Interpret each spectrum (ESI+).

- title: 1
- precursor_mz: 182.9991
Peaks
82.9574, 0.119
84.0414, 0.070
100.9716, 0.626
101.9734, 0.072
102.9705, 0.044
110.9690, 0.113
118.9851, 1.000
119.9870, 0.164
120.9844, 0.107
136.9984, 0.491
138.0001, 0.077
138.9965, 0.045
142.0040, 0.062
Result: Likely inorganic or metal-containing ion. RT 0.2 min.

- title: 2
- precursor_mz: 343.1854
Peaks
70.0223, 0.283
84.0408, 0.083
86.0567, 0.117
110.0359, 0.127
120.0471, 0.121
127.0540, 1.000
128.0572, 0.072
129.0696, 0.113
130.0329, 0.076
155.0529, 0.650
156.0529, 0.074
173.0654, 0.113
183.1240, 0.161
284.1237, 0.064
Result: Fragments with one fitting formula: 127.0540 C10H7+. No formula scored well. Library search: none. RT 0.8 min.

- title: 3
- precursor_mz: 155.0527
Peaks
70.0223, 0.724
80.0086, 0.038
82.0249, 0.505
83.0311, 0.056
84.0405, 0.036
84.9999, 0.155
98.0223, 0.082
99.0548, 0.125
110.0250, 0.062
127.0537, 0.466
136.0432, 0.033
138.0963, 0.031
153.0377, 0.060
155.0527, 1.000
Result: No formula scored well. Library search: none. RT 0.4 min.

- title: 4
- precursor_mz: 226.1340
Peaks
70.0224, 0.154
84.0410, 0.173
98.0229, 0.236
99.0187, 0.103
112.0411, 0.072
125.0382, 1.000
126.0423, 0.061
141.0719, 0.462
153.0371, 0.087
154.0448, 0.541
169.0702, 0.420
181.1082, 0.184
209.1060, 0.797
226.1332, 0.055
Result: Mass differences fit NH3 to 209.1060. No formula scored well. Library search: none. RT 0.3 min.

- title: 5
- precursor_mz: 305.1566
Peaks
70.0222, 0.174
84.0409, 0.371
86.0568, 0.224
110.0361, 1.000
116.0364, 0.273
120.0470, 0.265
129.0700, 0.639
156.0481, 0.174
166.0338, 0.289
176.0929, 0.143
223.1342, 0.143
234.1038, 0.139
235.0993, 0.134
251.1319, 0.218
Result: No formula scored well. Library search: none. RT 0.5 min.

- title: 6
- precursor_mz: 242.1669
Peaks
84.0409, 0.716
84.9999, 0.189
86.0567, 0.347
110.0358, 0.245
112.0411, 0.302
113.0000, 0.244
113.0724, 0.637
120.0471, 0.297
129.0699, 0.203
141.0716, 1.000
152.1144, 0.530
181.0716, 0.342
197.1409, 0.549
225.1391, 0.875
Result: Mass differences fit NH3 to 225.1391. No formula scored well. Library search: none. RT 0.5 min.

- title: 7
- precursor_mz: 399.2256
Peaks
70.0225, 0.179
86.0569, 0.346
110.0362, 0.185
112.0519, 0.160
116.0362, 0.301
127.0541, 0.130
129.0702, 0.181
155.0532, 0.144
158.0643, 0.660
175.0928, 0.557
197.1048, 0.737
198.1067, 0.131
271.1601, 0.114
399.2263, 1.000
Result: Fragments with one fitting formula: 127.0541 C10H7+. No formula scored well. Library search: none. RT 0.8 min.

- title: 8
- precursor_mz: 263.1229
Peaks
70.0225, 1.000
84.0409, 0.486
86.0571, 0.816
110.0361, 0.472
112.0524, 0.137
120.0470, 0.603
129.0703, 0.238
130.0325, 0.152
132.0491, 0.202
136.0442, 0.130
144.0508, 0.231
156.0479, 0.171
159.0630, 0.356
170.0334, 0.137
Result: No formula scored well. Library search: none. RT 0.7 min.

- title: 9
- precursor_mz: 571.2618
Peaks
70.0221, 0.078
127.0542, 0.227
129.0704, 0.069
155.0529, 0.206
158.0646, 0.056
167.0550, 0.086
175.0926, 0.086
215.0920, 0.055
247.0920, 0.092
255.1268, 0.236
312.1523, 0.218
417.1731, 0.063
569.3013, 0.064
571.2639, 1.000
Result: Fragments with one fitting formula: 127.0542 C10H7+. No formula scored well. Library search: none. RT 1.0 min.

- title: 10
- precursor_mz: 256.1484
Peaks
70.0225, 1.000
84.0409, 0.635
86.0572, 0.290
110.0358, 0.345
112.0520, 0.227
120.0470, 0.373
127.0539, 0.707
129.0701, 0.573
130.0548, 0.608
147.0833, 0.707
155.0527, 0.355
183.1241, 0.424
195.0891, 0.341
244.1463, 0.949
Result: No formula scored well. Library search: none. RT 0.7 min.

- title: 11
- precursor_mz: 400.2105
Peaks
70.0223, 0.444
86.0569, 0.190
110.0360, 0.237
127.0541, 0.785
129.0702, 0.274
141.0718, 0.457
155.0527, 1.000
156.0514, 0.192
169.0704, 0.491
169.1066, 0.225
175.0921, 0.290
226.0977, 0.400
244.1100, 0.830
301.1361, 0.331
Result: Fragments with one fitting formula: 127.0541 C10H7+. No formula scored well. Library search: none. RT 0.5 min.

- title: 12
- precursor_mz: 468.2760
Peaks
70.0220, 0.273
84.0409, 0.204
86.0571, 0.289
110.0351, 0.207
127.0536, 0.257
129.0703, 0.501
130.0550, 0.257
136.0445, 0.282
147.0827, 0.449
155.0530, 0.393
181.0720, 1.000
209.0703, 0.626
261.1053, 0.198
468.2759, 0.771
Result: Fragments with one fitting formula: 127.0536 C10H7+. No formula scored well. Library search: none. RT 1.2 min.

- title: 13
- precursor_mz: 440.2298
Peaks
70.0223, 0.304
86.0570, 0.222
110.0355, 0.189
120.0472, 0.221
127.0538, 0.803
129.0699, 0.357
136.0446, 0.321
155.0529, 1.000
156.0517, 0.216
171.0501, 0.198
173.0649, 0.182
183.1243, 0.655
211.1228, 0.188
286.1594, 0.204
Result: Fragments with one fitting formula: 127.0538 C10H7+. No formula scored well. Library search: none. RT 1.2 min.

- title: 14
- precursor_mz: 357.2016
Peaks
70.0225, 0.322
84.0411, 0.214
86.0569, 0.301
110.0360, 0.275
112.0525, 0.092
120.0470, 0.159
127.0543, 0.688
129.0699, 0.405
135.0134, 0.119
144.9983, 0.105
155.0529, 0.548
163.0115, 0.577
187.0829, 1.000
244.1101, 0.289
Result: Fragments with one fitting formula: 127.0543 C10H7+. No formula scored well. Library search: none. RT 0.9 min.

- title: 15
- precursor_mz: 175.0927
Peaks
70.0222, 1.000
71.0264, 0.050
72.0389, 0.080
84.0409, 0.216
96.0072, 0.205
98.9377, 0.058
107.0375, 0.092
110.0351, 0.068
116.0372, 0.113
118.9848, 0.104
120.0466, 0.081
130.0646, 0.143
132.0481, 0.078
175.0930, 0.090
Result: No formula scored well. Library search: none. RT 0.3 min.

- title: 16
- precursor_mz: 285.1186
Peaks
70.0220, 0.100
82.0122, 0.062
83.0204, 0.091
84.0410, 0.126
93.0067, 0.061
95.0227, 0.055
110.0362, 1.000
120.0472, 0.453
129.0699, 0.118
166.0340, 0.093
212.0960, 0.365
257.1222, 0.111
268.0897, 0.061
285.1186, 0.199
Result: Mass differences fit CO to 257.1222. No formula scored well. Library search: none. RT 0.8 min.

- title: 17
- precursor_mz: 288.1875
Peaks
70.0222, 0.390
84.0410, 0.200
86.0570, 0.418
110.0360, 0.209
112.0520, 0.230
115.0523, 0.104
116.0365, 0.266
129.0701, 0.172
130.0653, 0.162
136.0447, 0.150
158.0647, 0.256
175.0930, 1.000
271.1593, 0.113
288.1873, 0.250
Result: Mass differences fit NH3 to 271.1593. No formula scored well. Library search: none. RT 0.4 min.

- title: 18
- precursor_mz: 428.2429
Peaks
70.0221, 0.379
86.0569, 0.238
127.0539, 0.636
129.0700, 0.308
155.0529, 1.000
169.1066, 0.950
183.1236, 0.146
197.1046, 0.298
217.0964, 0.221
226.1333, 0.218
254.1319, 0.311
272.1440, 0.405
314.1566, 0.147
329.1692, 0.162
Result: Fragments with one fitting formula: 127.0539 C10H7+. No formula scored well. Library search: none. RT 1.2 min.

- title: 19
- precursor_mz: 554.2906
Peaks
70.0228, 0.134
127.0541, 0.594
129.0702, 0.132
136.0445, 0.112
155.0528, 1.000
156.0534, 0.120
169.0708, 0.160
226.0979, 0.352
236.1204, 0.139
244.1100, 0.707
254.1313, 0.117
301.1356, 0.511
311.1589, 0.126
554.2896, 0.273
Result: Fragments with one fitting formula: 127.0541 C10H7+. No formula scored well. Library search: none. RT 1.0 min.

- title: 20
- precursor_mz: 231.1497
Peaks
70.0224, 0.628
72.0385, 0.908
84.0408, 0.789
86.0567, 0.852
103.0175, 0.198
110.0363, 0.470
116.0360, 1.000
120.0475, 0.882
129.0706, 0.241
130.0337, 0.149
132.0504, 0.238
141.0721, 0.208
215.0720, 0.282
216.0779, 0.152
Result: No formula scored well. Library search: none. RT 0.9 min.

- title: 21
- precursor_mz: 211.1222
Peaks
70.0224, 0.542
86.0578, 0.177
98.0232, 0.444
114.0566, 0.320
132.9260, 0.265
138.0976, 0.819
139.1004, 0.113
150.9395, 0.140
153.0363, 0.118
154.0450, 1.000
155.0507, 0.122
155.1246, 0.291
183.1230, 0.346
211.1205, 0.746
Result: No formula scored well. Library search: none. RT 0.1 min.

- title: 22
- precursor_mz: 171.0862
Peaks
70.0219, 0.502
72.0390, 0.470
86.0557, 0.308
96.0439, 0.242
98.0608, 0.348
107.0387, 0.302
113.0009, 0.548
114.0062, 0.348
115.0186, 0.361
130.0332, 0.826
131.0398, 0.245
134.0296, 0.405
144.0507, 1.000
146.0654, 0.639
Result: No formula scored well. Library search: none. RT 0.9 min.

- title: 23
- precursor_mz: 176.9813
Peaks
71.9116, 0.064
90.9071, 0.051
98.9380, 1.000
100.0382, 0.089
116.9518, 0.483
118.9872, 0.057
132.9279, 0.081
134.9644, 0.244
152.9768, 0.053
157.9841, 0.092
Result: Likely inorganic or metal-containing ion. RT 0.1 min.

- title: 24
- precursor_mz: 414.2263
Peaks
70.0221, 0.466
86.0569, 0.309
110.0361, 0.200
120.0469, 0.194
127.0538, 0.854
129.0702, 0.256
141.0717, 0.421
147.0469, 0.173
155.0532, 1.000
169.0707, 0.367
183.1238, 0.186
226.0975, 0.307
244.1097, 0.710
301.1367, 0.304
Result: Fragments with one fitting formula: 127.0538 C10H7+. No formula scored well. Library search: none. RT 1.0 min.

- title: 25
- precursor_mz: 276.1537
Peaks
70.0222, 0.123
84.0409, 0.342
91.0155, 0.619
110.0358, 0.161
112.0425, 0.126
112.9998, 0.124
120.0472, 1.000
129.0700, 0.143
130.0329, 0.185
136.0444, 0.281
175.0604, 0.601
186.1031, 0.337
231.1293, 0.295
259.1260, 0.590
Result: Mass differences fit NH3 to 259.1260. No formula scored well. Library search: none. RT 0.6 min.

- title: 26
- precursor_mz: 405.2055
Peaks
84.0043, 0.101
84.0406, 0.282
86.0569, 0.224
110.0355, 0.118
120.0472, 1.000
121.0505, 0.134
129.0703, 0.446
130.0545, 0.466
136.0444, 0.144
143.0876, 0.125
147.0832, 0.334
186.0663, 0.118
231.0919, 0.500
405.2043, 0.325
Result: No formula scored well. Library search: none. RT 1.3 min.

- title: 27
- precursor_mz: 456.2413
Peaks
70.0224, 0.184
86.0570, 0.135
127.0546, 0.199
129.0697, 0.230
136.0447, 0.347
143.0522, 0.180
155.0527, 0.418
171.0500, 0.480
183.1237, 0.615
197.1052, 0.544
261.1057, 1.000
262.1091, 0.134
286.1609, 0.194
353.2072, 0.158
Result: Fragments with one fitting formula: 127.0546 C10H7+. No formula scored well. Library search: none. RT 1.3 min.

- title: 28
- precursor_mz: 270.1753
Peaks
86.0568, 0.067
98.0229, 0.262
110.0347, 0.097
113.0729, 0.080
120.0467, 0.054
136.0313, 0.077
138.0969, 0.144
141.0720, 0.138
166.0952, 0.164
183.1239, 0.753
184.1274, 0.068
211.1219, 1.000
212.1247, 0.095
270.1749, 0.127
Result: No formula scored well. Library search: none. RT 0.6 min.

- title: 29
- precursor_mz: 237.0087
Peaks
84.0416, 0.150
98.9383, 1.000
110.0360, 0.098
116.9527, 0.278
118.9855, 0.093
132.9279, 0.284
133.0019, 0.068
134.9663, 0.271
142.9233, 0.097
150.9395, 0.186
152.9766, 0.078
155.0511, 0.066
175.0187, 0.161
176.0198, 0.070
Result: Likely inorganic or metal-containing ion. RT 0.2 min.

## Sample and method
Organism or sample type: Paenibacillus
MS platform: impact HD
Treatment: coffee extract
Medium: Nutrient Broth
Time: 96 h
Material: bacterial culture extract
Title: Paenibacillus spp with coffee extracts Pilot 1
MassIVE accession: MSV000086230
